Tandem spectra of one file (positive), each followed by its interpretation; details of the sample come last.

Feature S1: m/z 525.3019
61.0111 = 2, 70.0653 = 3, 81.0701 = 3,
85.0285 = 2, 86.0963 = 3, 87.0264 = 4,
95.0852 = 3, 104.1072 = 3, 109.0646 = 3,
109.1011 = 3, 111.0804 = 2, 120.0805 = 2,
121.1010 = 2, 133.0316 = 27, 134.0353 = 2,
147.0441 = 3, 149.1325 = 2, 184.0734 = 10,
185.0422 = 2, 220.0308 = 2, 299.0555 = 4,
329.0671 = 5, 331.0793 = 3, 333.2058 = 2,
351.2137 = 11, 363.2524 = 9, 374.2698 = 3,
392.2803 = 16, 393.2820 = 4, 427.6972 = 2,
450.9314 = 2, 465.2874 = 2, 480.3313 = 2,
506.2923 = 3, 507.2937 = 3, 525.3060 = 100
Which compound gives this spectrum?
Fragments with one fitting formula: 149.1325 C11H17+, 121.1010 C9H13+, 120.0805 C8H10N+, 111.0804 C7H11O+, 109.1011 C8H13+, 109.0646 C7H9O+, 104.1072 C5H14NO+, 95.0852 C7H11+, 86.0963 C5H12N+, 85.0285 C4H5O2+, 81.0701 C6H9+, 70.0653 C4H8N+. Tentative formulas, best first: C24H49N2O6S2+ (score 0.10, explains 79%). Observed at 274 s.

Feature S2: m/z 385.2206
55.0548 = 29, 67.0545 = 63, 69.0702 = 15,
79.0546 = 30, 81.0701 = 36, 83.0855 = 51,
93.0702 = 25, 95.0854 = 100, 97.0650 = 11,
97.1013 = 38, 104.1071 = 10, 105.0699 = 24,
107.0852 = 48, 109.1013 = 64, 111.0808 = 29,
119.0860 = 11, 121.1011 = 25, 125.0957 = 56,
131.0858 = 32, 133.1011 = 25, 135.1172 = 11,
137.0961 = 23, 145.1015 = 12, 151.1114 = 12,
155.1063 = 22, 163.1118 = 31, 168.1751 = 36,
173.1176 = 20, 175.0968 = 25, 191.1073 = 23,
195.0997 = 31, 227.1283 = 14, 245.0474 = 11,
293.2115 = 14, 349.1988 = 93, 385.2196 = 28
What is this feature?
Losses from the precursor: 2 H2O to 349.1988. Fragments with one fitting formula: 173.1176 C9H17O3+, 168.1751 C11H22N+, 163.1118 C11H15O+, 155.1063 C9H15O2+, 151.1114 C10H15O+, 145.1015 C11H13+, 137.0961 C9H13O+, 135.1172 C10H15+, 133.1011 C10H13+, 131.0858 C10H11+, 125.0957 C8H13O+, 121.1011 C9H13+, 119.0860 C9H11+, 111.0808 C7H11O+, 109.1013 C8H13+, 107.0852 C8H11+, 105.0699 C8H9+, 104.1071 C5H14NO+, 97.1013 C7H13+, 97.0650 C6H9O+, 95.0854 C7H11+, 93.0702 C7H9+, 83.0855 C6H11+, 81.0701 C6H9+, 79.0546 C6H7+, 69.0702 C5H9+, 67.0545 C5H7+. Observed at 282 s.

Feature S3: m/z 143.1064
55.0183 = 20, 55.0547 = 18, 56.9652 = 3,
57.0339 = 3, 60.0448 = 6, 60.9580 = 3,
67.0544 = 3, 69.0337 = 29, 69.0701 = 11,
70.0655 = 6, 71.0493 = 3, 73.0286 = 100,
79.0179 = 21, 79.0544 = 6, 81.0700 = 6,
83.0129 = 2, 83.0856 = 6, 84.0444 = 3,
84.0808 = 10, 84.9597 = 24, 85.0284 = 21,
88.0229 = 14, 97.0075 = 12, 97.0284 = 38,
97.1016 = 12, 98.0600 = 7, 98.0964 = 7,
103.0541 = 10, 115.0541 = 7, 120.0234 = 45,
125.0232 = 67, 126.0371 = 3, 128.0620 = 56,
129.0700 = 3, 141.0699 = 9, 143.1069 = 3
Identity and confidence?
C8H15O2+; most likely C8H14O2 as [M+H]+. No structure assigned. Observed at 285 s.

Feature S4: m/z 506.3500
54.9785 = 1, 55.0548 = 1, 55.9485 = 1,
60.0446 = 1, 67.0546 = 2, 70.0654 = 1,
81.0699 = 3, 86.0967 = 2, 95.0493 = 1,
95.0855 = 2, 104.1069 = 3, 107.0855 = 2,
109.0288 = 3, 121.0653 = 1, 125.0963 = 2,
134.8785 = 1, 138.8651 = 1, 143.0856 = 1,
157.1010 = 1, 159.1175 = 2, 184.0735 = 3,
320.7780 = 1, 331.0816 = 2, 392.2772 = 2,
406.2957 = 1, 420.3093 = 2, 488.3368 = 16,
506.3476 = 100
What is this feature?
Fragments with one fitting formula: 157.1010 C12H13+, 143.0856 C11H11+, 125.0963 C8H13O+, 121.0653 C8H9O+, 109.0288 C6H5O2+, 107.0855 C8H11+, 104.1069 C5H14NO+, 95.0855 C7H11+, 95.0493 C6H7O+, 86.0967 C5H12N+, 81.0699 C6H9+, 70.0654 C4H8N+, 67.0546 C5H7+, 60.0446 C2H6NO+, 55.0548 C4H7+. Observed at 286 s.

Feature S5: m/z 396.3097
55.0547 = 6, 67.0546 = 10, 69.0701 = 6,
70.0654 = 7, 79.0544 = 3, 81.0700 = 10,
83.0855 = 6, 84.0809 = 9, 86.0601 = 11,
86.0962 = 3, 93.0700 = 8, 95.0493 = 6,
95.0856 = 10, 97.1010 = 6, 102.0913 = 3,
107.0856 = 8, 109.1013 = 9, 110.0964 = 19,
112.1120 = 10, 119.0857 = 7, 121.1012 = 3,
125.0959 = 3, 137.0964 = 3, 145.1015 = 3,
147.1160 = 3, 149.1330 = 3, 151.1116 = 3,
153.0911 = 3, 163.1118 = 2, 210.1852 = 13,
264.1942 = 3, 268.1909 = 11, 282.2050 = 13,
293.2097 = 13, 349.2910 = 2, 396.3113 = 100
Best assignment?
Tentative composition C23H42NO4+. (p = 0.84). Observed at 287 s.
Peak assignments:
  55.0547 = C4H7+
  67.0546 = C5H7+
  69.0701 = C5H9+
  70.0654 = C4H8N+
  79.0544 = C6H7+
  81.0700 = C6H9+
  83.0855 = C6H11+
  84.0809 = C5H10N+
  86.0601 = C4H8NO+
  86.0962 = C5H12N+
  93.0700 = C7H9+
  95.0493 = C6H7O+
  95.0856 = C7H11+
  97.1010 = C7H13+
  102.0913 = C5H12NO+
  107.0856 = C8H11+
  109.1013 = C8H13+
  110.0964 = C7H12N+
  112.1120 = C7H14N+
  119.0857 = C9H11+
  121.1012 = C9H13+
  125.0959 = C8H13O+
  137.0964 = C9H13O+
  145.1015 = C11H13+
  147.1160 = C11H15+
  149.1330 = C11H17+
  151.1116 = C10H15O+
  153.0911 = C9H13O2+
  163.1118 = C11H15O+
  210.1852 = C13H24NO+
  268.1909 = C15H26NO3+
  396.3113 = C23H42NO4+ (precursor)

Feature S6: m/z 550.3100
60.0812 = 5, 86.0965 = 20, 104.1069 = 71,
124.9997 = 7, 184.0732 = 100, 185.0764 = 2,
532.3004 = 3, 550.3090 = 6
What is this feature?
Fragments with one fitting formula: 104.1069 C5H14NO+, 86.0965 C5H12N+. Observed at 287 s.

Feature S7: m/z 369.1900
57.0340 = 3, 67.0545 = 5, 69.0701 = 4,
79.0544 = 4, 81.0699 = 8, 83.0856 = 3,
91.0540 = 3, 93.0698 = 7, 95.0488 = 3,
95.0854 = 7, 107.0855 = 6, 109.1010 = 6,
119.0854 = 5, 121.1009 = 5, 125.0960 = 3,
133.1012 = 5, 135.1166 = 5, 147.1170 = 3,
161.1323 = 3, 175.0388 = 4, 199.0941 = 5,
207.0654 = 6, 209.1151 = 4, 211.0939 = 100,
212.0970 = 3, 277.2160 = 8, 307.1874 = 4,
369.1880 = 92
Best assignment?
Fragments with one fitting formula: 119.0854 C9H11+, 109.1010 C8H13+, 107.0855 C8H11+, 95.0854 C7H11+, 93.0698 C7H9+, 81.0699 C6H9+. Observed at 288 s.

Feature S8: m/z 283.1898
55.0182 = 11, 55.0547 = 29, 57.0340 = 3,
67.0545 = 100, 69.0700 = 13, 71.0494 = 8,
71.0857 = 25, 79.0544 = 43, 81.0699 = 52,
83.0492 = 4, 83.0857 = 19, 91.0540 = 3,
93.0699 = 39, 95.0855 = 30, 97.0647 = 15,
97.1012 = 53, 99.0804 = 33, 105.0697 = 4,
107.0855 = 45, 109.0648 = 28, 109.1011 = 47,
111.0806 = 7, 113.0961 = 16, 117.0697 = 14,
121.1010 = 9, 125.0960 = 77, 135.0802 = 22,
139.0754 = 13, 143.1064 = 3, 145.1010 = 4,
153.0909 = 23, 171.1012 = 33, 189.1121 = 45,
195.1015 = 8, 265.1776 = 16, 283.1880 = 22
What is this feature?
A weak lead: FA 16:3;O2, C16H26O4, [M+H]+. (p = 0.53). Observed at 288 s.
Peak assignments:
  55.0182 = C3H3O+
  55.0547 = C4H7+
  67.0545 = C5H7+
  69.0700 = C5H9+
  71.0494 = C4H7O+
  71.0857 = C5H11+
  79.0544 = C6H7+
  81.0699 = C6H9+
  83.0857 = C6H11+
  93.0699 = C7H9+
  95.0855 = C7H11+
  97.0647 = C6H9O+
  97.1012 = C7H13+
  99.0804 = C6H11O+
  105.0697 = C8H9+
  107.0855 = C8H11+
  109.0648 = C7H9O+
  109.1011 = C8H13+
  111.0806 = C7H11O+
  113.0961 = C7H13O+
  117.0697 = C9H9+
  121.1010 = C9H13+
  125.0960 = C8H13O+
  135.0802 = C9H11O+
  139.0754 = C8H11O2+
  153.0909 = C9H13O2+
  171.1012 = C9H15O3+
  189.1121 = C9H17O4+
  195.1015 = C11H15O3+
  283.1880 = C16H27O4+ (precursor)

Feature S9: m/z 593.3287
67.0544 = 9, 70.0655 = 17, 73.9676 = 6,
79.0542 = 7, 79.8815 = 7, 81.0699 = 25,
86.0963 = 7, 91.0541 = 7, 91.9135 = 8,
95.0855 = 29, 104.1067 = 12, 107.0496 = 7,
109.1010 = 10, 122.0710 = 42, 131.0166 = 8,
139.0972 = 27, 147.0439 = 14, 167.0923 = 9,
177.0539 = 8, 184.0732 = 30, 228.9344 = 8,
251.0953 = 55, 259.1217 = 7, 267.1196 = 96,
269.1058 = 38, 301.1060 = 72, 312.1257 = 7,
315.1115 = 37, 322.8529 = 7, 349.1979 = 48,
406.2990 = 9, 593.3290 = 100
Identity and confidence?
Fragments with one fitting formula: 167.0923 C7H11N4O+, 139.0972 C6H11N4+, 122.0710 C6H8N3+, 109.1010 C8H13+, 107.0496 C7H7O+, 104.1067 C5H14NO+, 95.0855 C7H11+, 91.0541 C7H7+, 86.0963 C5H12N+, 81.0699 C6H9+, 79.0542 C6H7+, 70.0655 C4H8N+, 67.0544 C5H7+. Observed at 289 s.

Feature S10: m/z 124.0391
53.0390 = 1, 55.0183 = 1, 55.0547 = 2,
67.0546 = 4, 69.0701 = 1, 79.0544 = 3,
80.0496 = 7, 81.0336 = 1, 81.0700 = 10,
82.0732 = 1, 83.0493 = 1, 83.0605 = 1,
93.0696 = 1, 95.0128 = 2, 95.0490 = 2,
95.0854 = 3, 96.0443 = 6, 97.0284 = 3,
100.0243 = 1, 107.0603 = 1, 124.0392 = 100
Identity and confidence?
C6H6NO2+; most likely C6H5NO2 as [M+H]+. No structure assigned. Observed at 290 s.

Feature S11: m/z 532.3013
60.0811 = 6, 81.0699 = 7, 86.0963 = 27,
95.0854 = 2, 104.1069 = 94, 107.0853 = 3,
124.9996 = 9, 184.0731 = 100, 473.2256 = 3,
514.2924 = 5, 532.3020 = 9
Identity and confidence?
Likely the lipid PC 18:3 (C26H46NO8P, [M+H]+). (p = 0.73). Observed at 290 s.
Peak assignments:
  60.0811 = C3H10N+
  81.0699 = C6H9+
  86.0963 = C5H12N+
  104.1069 = C5H14NO+
  124.9996 = C2H6O4P+
  184.0731 = C5H15NO4P+
  514.2924 = C26H45NO7P+
  532.3020 = C26H47NO8P+ (precursor)

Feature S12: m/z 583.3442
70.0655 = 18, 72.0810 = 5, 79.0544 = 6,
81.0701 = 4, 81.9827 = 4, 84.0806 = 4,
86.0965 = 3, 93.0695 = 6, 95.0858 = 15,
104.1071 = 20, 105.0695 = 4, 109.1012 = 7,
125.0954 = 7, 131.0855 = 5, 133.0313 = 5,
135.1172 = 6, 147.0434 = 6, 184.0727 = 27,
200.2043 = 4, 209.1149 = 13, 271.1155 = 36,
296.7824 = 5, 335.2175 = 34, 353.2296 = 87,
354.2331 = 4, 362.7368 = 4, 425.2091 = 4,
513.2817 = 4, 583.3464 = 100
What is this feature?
Fragments with one fitting formula: 135.1172 C10H15+, 131.0855 C10H11+, 109.1012 C8H13+, 105.0695 C8H9+, 104.1071 C5H14NO+, 95.0858 C7H11+, 93.0695 C7H9+, 79.0544 C6H7+, 72.0810 C4H10N+, 70.0655 C4H8N+. Observed at 292 s.

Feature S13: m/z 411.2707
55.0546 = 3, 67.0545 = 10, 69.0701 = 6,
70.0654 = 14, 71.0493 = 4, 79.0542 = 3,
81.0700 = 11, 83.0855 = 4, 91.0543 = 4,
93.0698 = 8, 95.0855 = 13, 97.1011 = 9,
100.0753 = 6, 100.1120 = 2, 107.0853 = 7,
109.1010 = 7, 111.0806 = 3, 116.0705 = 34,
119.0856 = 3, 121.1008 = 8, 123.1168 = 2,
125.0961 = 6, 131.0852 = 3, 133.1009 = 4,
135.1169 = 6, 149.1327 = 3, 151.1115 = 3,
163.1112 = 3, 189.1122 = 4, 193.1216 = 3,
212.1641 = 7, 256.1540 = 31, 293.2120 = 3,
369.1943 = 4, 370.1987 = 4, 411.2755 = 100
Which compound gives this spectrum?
Fragments with one fitting formula: 151.1115 C10H15O+, 149.1327 C11H17+, 135.1169 C10H15+, 133.1009 C10H13+, 131.0852 C10H11+, 125.0961 C8H13O+, 123.1168 C9H15+, 121.1008 C9H13+, 119.0856 C9H11+, 116.0705 C5H10NO2+, 111.0806 C7H11O+, 109.1010 C8H13+, 107.0853 C8H11+, 100.1120 C6H14N+, 100.0753 C5H10NO+, 97.1011 C7H13+, 95.0855 C7H11+, 93.0698 C7H9+, 91.0543 C7H7+, 83.0855 C6H11+, 81.0700 C6H9+, 79.0542 C6H7+, 71.0493 C4H7O+, 70.0654 C4H8N+, 69.0701 C5H9+, 67.0545 C5H7+, 55.0546 C4H7+. Observed at 293 s.

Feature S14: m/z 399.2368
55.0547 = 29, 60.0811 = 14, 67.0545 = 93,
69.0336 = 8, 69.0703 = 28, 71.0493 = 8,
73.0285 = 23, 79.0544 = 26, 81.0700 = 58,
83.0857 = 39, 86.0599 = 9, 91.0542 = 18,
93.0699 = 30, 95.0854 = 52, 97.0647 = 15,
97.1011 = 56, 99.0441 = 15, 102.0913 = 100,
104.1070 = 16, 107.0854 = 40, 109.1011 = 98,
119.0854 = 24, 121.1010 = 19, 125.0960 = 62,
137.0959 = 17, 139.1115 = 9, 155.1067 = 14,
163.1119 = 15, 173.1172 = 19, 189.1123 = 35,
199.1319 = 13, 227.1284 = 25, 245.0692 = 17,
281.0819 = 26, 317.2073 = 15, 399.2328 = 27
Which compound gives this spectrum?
Tentative composition C21H35O7+. This scan alone may not settle the call. (p = 0.85). Observed at 294 s.
Peak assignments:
  55.0547 = C4H7+
  67.0545 = C5H7+
  69.0336 = C4H5O+
  69.0703 = C5H9+
  71.0493 = C4H7O+
  73.0285 = C3H5O2+
  79.0544 = C6H7+
  81.0700 = C6H9+
  83.0857 = C6H11+
  91.0542 = C7H7+
  93.0699 = C7H9+
  95.0854 = C7H11+
  97.0647 = C6H9O+
  97.1011 = C7H13+
  99.0441 = C5H7O2+
  107.0854 = C8H11+
  109.1011 = C8H13+
  119.0854 = C9H11+
  121.1010 = C9H13+
  125.0960 = C8H13O+
  137.0959 = C9H13O+
  139.1115 = C9H15O+
  155.1067 = C9H15O2+
  163.1119 = C11H15O+
  173.1172 = C9H17O3+
  189.1123 = C9H17O4+
  199.1319 = C11H19O3+
  227.1284 = C12H19O4+
  399.2328 = C21H35O7+ (precursor)

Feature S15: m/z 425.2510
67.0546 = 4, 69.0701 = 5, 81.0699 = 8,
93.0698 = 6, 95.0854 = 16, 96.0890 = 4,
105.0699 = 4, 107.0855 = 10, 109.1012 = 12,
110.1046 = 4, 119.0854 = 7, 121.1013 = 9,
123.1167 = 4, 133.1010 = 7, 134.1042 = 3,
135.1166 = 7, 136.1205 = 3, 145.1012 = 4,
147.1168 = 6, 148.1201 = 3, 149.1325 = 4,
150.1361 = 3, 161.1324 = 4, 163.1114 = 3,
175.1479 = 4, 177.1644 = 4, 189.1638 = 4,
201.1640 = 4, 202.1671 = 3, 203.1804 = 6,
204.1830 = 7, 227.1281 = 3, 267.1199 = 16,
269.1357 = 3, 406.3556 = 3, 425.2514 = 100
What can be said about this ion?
Fragments with one fitting formula: 163.1114 C11H15O+, 161.1324 C12H17+, 149.1325 C11H17+, 147.1168 C11H15+, 145.1012 C11H13+, 135.1166 C10H15+, 133.1010 C10H13+, 123.1167 C9H15+, 121.1013 C9H13+, 119.0854 C9H11+, 109.1012 C8H13+, 107.0855 C8H11+, 105.0699 C8H9+, 95.0854 C7H11+, 93.0698 C7H9+, 81.0699 C6H9+, 69.0701 C5H9+, 67.0546 C5H7+. Observed at 294 s.

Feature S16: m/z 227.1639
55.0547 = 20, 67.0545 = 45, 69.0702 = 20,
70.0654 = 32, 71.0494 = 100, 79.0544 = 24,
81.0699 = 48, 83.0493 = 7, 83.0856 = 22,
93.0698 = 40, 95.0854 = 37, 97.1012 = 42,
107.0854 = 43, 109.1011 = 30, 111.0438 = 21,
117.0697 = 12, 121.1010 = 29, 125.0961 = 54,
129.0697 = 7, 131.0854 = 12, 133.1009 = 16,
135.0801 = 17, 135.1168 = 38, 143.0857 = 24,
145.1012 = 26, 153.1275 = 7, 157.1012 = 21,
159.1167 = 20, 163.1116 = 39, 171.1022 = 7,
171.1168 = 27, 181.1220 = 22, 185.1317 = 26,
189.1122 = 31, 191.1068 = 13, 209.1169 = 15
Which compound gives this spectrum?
Losses from the precursor: C2H6O to 181.1220. Fragments with one fitting formula: 153.1275 C10H17O+, 135.1168 C10H15+, 125.0961 C8H13O+, 121.1010 C9H13+, 111.0438 C6H7O2+, 109.1011 C8H13+, 107.0854 C8H11+, 97.1012 C7H13+, 95.0854 C7H11+, 93.0698 C7H9+, 83.0856 C6H11+, 83.0493 C5H7O+, 81.0699 C6H9+, 79.0544 C6H7+, 71.0494 C4H7O+, 69.0702 C5H9+, 67.0545 C5H7+, 55.0547 C4H7+. Observed at 295 s.

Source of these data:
Source given for the study: C57BL/6N
Mass spectrometer: Q Exactive
This injection: method: C18 reverse phase, positive mode, Q Exactive; extract: methanol-water (1:1); latitude and longitude as deposited: 42.06 N, 87.67 W; time: necropsy; material: control food
Dataset: ONR Primary - Stool
Tags: sleep, GNPS, ONR, Stool, Metabolomics
Repository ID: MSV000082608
